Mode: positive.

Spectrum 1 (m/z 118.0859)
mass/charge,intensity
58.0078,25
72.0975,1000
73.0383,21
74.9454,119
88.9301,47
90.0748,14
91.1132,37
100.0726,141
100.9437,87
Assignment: Tentative composition C5H12NO2+. Much of the strong signal is not assigned to this ion. RT = 7.1 min

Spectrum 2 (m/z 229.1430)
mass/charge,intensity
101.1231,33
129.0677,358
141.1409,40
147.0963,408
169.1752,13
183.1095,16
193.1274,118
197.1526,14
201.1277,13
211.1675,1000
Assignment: Tentative composition C12H21O4+. This scan alone may not settle the call. Much of the strong signal is not assigned to this ion. RT = 7.1 min

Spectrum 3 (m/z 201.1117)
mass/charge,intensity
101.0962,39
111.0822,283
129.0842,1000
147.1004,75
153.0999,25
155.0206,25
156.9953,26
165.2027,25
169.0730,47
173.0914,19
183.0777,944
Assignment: Tentative composition C10H17O4+. This scan alone may not settle the call. Much of the strong signal is not assigned to this ion. RT = 7.1 min

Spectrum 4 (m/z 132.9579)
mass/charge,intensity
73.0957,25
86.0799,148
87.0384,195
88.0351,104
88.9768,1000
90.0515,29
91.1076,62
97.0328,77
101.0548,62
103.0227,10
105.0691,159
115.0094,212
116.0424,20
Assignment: Likely inorganic or metal-containing ion. This scan alone may not settle the call. Estimated probability 0.73. RT = 7.1 min

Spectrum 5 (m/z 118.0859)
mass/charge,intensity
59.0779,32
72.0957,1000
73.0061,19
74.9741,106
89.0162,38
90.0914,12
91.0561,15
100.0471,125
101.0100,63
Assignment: Tentative composition C5H12NO2+. Much of the strong signal is not assigned to this ion. RT = 7.1 min

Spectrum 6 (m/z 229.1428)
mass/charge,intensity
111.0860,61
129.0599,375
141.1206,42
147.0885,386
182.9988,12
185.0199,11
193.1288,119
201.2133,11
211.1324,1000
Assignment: Likely formula C12H20O4 ([M+H]+, ion C12H21O4+). This scan alone may not settle the call. Estimated probability 0.70. RT = 7.1 min.
Assigned peaks: 211.1324 = C12H19O3+ (loss of H2O)

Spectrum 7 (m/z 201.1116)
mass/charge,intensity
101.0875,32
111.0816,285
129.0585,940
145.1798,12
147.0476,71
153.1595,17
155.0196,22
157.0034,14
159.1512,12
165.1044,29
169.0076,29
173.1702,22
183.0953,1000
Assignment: Tentative composition C10H17O4+. This scan alone may not settle the call. Much of the strong signal is not assigned to this ion. RT = 7.1 min

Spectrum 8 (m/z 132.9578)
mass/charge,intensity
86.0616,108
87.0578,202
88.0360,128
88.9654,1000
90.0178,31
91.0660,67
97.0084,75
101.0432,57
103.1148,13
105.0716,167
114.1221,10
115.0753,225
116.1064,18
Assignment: Likely inorganic or metal-containing ion. This scan alone may not settle the call. Estimated probability 0.70. RT = 7.1 min

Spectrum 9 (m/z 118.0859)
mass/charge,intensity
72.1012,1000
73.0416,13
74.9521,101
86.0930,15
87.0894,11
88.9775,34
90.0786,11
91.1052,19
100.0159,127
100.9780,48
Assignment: Tentative composition C5H12NO2+. Much of the strong signal is not assigned to this ion. RT = 7.1 min

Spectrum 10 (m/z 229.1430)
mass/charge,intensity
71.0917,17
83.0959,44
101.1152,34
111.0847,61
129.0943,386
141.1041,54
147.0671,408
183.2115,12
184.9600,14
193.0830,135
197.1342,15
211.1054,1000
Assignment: The ion is C12H21O4+. This scan alone may not settle the call. Much of the strong signal is not assigned to this ion. RT = 7.1 min

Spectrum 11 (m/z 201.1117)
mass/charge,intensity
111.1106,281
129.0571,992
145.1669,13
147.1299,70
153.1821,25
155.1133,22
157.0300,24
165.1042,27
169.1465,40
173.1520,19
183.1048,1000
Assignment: Tentative composition C10H17O4+. This scan alone may not settle the call. Much of the strong signal is not assigned to this ion. RT = 7.2 min

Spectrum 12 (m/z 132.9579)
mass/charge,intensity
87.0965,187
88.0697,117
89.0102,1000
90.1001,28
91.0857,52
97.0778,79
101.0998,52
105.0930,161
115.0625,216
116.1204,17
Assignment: Likely inorganic or metal-containing ion. This scan alone may not settle the call. Estimated probability 0.74. RT = 7.2 min

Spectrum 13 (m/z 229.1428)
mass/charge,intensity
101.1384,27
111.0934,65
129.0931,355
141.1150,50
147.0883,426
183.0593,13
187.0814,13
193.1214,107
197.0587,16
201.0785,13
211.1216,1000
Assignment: Tentative composition C12H21O4+. This scan alone may not settle the call. Much of the strong signal is not assigned to this ion. RT = 7.2 min

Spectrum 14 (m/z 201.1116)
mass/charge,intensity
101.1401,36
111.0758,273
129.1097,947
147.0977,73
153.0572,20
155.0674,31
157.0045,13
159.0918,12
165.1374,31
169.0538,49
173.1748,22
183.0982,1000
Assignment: Tentative composition C10H17O4+. This scan alone may not settle the call. Much of the strong signal is not assigned to this ion. RT = 7.2 min

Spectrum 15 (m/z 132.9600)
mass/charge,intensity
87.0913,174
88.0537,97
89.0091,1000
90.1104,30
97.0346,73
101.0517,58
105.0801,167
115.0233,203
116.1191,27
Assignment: Likely inorganic or metal-containing ion. This scan alone may not settle the call. Estimated probability 0.78. RT = 7.2 min

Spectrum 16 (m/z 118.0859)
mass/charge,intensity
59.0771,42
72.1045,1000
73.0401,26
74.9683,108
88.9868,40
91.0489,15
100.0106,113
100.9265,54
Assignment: Tentative composition C5H12NO2+. This scan alone may not settle the call. Much of the strong signal is not assigned to this ion. RT = 7.2 min

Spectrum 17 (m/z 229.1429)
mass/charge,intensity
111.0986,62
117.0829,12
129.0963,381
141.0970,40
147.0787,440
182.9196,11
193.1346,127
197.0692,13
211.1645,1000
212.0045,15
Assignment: Tentative composition C12H21O4+. This scan alone may not settle the call. Much of the strong signal is not assigned to this ion. RT = 7.2 min

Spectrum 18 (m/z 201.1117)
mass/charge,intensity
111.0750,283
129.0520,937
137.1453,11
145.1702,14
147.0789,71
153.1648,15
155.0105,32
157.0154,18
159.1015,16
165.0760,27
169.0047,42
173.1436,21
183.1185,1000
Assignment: Tentative composition C10H17O4+. This scan alone may not settle the call. Much of the strong signal is not assigned to this ion. RT = 7.2 min

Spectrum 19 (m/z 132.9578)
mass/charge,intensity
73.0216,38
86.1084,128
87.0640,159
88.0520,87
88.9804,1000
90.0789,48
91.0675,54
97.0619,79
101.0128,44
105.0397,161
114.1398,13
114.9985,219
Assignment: Likely inorganic or metal-containing ion. This scan alone may not settle the call. Estimated probability 0.68. RT = 7.2 min

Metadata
Organism or sample type: Homo sapiens
Acquired on: LTQ Orbitrap Velos (Thermo Scientific)
Preparation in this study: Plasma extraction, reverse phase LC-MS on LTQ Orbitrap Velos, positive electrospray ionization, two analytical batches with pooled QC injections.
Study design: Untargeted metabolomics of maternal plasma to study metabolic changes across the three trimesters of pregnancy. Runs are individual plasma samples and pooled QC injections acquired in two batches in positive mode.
Material: maternal plasma
Dataset: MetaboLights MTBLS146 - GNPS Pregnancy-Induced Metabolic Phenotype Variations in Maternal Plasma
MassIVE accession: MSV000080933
